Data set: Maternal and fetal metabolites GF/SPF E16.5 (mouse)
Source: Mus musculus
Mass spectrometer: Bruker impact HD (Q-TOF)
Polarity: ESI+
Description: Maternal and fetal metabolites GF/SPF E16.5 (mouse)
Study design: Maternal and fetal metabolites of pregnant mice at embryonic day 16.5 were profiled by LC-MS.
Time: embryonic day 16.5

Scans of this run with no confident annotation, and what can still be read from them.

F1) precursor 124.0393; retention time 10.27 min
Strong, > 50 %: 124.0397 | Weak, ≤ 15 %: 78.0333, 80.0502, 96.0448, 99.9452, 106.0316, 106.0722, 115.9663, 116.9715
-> Likely formula C6H5NO2 ([M+H]+, ion C6H6NO2+).

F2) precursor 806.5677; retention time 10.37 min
Strong, > 50 %: 184.0737 [C5H15NO4P+] | Medium, 15–50 %: 806.5735 [C46H81NO8P+ precursor] | Weak, ≤ 15 %: 125.0004 [C2H6O4P+], 146.9825, 185.0783, 341.3026, 502.3160, 620.4847, 621.4894, 625.5275, 626.5227, 627.5336 [C41H71O4+], 749.5131, 803.5391, 804.5490
-> Likely formula C46H80NO8P ([M+H]+, ion C46H81NO8P+). Likely class: Glycerophospholipids. A better scan would help confirm this.

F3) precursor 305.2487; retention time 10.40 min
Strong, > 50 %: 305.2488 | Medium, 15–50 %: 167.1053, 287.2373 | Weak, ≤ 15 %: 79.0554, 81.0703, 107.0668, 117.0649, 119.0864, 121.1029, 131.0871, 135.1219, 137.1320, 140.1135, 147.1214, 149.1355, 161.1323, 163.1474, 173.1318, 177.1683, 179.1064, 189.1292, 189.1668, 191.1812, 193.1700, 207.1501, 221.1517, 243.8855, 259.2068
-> The ion is C20H33O2+.

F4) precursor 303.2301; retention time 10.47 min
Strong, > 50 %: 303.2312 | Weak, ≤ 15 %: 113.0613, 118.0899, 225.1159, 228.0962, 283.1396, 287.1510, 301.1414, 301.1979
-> Best ion formula, uncertain: C18H32NaO2+.

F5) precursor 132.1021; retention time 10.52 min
Strong, > 50 %: 86.0969 [C5H12N+ (CH2O2 lost)], 132.1019 [C6H14NO2+ precursor] | Weak, ≤ 15 %: 80.9379, 87.0957, 88.0042, 89.0005, 101.0103, 111.0203, 112.0197, 113.0081, 113.9664
-> Tentatively Leucine, CC(C)CC(N)C(=O)O or a related isomer (C6H13NO2, [M+H]+). Likely class: Carboxylic acids and derivatives. A better scan would help confirm this.
Structure candidates for C6H13NO2 [M+H]+, most likely first: Leucine, CC(C)CC(N)C(=O)O: 67%; Isoleucine, CCC(C)C(N)C(=O)O: 4%; not listed: 29%

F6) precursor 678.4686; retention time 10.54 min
Strong, > 50 %: 184.0739 [C5H15NO4P+], 678.4701 [C35H69NO9P+ precursor] | Weak, ≤ 15 %: 124.9987, 166.0624, 185.0776
-> Likely formula C35H68NO9P ([M+H]+, ion C35H69NO9P+). Likely class: Glycerophospholipids. A better scan would help confirm this.

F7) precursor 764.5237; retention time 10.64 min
Strong, > 50 %: 184.0740 [C5H15NO4P+], 623.5045 [C41H67O4+], 762.5042 | Medium, 15–50 %: 164.0099 [C4H7NO4P+], 621.4911 [C37H68NO4P+•], 624.5048, 625.5178 [C41H69O4+], 761.5881, 764.5255 [C43H75NO8P+ precursor] | Weak, ≤ 15 %: 81.0711, 86.0990, 120.9694 [C2H2O4P+], 128.0622, 129.0694 [C10H9+], 141.0683 [C4H14O3P+], 145.1043, 185.0750, 239.2280, 385.2745 [C25H37O3+], 438.5119, 599.5103, 622.1154, 622.4896, 719.4692, 720.4688, 760.5801, 761.5313, 762.6141
-> Best ion formula, uncertain: C43H75NO8P+. Likely class: Glycerophospholipids.

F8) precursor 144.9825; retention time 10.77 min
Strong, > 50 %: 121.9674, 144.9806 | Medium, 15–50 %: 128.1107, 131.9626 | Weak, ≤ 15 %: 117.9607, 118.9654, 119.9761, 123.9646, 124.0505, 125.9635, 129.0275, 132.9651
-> Reads as inorganic or metal-containing ion.

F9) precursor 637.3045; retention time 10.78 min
Strong, > 50 %: 581.2422 [C29H43O8P2+ (C4H8 lost)], 637.3043 | Medium, 15–50 %: 337.0222 [C11H15O8P2+] | Weak, ≤ 15 %: 132.0939, 147.1204, 161.1296, 163.0160 [C5H8O4P+], 163.1070, 239.0493, 260.9931 [C5H11O8P2+], 286.2407, 328.3743, 393.0901, 394.0965, 463.7227, 525.1790 [C25H35O8P2+], 526.1929, 527.0302, 582.2414, 583.2468, 584.2523, 620.7043
-> Best ion formula, uncertain: C33H51O8P2+.
Structure candidates for C33H50O8P2 [M+H]+, most likely first: CC(C)(C)c1ccc(OP2(=O)OCC3(CO2)COP(=O)(Oc2ccc(C(C)(C)C)cc2C(C)(C)C)OC3)c(C(C)(C)C)c1: 44%; not listed: 56%

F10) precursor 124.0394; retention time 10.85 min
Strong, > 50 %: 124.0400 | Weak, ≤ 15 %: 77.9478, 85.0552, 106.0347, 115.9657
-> Best ion formula, uncertain: C6H6NO2+.

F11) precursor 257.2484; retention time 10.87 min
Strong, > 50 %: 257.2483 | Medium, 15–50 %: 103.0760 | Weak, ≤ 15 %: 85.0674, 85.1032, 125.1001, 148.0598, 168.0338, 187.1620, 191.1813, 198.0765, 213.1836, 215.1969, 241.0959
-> Likely formula C16H32O2 ([M+H]+, ion C16H33O2+).

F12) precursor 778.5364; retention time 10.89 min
Strong, > 50 %: 184.0740, 778.5376 [C42H78NNaO8P+ precursor] | Medium, 15–50 %: 146.9821 [C2H5NaO4P+], 595.4725, 596.4747, 719.4607 [C39H69NaO8P+ (C3H9N lost)] | Weak, ≤ 15 %: 86.0967 [C5H12N+], 137.0587, 163.1502, 185.0755, 277.1800 [C17H25O3+], 313.2801, 463.2201 [C23H37NaO6P+], 573.4904, 574.4880, 597.4788, 598.4785, 599.4980, 617.4785, 618.4918, 635.4804, 720.4642, 723.4907, 758.5042, 776.5120
-> Best ion formula, uncertain: C42H78NNaO8P+. Likely class: Glycerophospholipids. A better scan would help confirm this.

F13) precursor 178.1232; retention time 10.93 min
Strong, > 50 %: 178.1234 [C11H16NO+ precursor] | Medium, 15–50 %: 119.0485 [C8H7O+ (C3H9N lost)] | Weak, ≤ 15 %: 94.9701, 137.0663, 139.9904
-> Best ion formula, uncertain: C11H16NO+.

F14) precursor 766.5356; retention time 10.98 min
Strong, > 50 %: 625.5181 [C41H69O4+], 766.5354 [C43H77NO8P+ precursor] | Medium, 15–50 %: 623.5092, 624.4995, 626.5234, 764.5186 | Weak, ≤ 15 %: 117.0701, 121.1004 [C9H13+], 164.0094, 170.1068, 184.0741 [C5H15NO4P+], 239.2398, 356.2915, 600.5084, 621.4918, 622.4741, 627.5167, 628.5175, 720.4648, 762.5112, 763.5189
-> Best ion formula, uncertain: C43H77NO8P+. A better scan would help confirm this.

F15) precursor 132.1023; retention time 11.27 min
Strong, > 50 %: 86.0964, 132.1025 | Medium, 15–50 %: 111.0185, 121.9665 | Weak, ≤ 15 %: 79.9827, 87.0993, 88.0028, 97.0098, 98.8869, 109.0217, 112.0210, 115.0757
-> The ion is C6H14NO2+. A better scan would help confirm this.
